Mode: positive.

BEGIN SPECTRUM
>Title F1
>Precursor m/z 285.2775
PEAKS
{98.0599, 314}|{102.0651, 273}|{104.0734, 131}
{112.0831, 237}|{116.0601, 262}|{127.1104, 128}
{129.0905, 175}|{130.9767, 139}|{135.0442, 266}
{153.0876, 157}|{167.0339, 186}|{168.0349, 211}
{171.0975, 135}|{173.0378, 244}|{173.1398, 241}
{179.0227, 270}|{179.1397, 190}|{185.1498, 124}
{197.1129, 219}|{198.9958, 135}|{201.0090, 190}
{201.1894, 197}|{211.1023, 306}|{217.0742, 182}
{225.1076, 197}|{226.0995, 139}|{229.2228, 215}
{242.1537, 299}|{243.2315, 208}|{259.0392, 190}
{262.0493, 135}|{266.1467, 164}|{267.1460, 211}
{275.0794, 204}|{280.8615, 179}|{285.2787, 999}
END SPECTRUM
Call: Tentative composition C18H37O2+. This scan alone may not settle the call. Some main peaks are unassigned, so the spectrum may be mixed. tR 130 s.

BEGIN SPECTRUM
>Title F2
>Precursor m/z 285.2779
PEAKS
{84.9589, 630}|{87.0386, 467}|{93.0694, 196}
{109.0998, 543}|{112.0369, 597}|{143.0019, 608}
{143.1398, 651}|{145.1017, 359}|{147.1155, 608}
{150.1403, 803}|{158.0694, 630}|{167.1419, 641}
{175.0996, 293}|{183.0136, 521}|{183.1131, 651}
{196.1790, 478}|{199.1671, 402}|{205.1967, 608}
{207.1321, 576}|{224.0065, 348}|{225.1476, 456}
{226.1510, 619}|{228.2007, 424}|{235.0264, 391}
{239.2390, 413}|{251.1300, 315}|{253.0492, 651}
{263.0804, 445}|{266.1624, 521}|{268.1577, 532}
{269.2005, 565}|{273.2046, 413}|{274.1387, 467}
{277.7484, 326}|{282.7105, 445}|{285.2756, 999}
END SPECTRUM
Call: Tentative composition C18H37O2+. This scan alone may not settle the call. Some main peaks are unassigned, so the spectrum may be mixed. tR 131 s.

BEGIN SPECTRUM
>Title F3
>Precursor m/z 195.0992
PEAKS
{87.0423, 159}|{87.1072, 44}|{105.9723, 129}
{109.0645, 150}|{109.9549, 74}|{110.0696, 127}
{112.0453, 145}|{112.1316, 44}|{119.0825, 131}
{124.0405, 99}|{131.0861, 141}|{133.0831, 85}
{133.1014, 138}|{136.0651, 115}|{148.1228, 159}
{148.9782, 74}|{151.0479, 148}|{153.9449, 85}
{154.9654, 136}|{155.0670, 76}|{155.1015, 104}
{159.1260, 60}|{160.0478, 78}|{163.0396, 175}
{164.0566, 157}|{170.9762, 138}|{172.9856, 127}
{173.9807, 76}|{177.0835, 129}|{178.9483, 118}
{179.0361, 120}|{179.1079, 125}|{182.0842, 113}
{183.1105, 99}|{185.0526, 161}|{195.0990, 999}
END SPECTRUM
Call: Tentative composition C9H16NaO3+. This scan alone may not settle the call. Some main peaks are unassigned, so the spectrum may be mixed. tR 132 s.

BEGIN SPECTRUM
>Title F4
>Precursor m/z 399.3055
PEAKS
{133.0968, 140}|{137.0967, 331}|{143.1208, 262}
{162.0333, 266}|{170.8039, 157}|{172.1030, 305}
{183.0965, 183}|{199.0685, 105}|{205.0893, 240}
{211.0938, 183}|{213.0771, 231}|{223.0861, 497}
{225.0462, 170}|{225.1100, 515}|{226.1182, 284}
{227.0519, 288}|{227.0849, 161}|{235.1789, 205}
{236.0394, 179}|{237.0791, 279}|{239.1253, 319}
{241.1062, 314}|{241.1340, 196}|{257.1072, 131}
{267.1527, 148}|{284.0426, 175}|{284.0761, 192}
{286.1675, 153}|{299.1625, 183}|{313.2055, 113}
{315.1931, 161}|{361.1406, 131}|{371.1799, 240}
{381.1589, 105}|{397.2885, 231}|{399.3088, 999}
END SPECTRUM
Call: Small ions: 137.0967 C9H13O+, 133.0968 C5H13N2O2+. No confident formula. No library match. tR 133 s.

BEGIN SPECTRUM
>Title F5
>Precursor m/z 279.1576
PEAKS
{83.0457, 99}|{85.0635, 88}|{97.0664, 119}
{116.0324, 70}|{123.0814, 85} <C8H11O+>|{136.1185, 77}
{149.0231, 999} <C8H5O3+>|{149.0534, 68}|{149.0947, 96}
{149.1943, 77}|{150.0252, 253}|{151.0358, 103}
{152.1201, 62}|{165.0896, 81}|{179.1532, 98}
{183.0110, 103}|{193.1584, 93} <C13H21O+ (C3H2O3 lost)>|{198.1808, 106}
{200.1279, 98}|{205.0851, 331} <C12H13O3+ (C4H10O lost)>|{206.0520, 93}
{206.0920, 124}|{220.1197, 95}|{221.0823, 134} <C12H13O4+ (C4H10 lost)>
{227.9246, 116}|{236.0395, 81}|{245.0957, 73}
{245.2295, 73}|{251.0419, 73}|{252.0920, 81}
{256.1072, 90}|{259.0651, 137}|{261.1503, 75} <C16H21O3+ (H2O lost)>
{263.1676, 114}|{270.9649, 72}|{279.1573, 85} <C16H23O4+ precursor>
END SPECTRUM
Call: [M+H]+ of C16H22O4; a weak lead is Dibutyl phthalate, CCCCOC(=O)c1ccccc1C(=O)OCCCC or something close to it. Class: Benzene and substituted derivatives. This scan alone may not settle the call. tR 134 s.
Ranked candidates for C16H22O4 [M+H]+: Dibutyl phthalate, CCCCOC(=O)c1ccccc1C(=O)OCCCC: 0.19; Butyl isobutyl phthalate, CCCCOC(=O)c1ccccc1C(=O)OCC(C)C: 0.04; something else: 0.77

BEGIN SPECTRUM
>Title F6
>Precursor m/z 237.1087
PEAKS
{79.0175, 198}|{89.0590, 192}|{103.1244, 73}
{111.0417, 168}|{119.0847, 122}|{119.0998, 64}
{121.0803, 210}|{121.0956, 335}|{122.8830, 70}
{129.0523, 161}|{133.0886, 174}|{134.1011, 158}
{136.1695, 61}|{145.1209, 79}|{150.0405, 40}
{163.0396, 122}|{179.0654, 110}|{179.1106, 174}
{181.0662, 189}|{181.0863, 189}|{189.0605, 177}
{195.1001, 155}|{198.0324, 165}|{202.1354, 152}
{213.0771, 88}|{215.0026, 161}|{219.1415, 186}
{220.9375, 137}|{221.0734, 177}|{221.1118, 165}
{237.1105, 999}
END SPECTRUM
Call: Small ions: 89.0590 C4H9O2+. Possible markers: 89.0590 (polyethylene glycol unit). No confident formula. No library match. tR 137 s.

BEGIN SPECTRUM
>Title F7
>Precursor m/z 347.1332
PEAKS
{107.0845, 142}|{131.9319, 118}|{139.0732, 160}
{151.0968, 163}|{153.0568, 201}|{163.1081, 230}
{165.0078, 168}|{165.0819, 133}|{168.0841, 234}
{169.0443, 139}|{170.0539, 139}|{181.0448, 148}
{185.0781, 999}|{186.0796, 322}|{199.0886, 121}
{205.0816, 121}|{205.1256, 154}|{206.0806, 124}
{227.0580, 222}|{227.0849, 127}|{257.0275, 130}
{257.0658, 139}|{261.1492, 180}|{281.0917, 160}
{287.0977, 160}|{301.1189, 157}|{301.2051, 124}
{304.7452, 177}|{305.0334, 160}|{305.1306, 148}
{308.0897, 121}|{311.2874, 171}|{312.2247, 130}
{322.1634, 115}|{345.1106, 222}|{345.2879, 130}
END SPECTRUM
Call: Tentative composition C15H23O9+. This scan alone may not settle the call. Some main peaks are unassigned, so the spectrum may be mixed. tR 137 s.

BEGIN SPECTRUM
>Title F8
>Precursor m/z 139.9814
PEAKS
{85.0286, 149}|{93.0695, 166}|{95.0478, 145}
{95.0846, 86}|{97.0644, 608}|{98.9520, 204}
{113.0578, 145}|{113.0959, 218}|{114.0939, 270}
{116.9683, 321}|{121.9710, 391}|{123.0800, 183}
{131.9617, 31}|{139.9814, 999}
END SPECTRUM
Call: Losses from the precursor: H2O to 121.9710. No confident formula. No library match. tR 140 s.

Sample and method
Listed for the study as a whole: Homo sapiens, environmental samples
MS platform: maXis
Preparation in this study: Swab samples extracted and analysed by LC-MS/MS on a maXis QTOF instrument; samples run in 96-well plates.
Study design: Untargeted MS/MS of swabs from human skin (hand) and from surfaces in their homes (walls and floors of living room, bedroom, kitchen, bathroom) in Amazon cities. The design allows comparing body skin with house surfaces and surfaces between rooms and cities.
Material: house floor surface
Dataset: Amazon skin and environmental samples
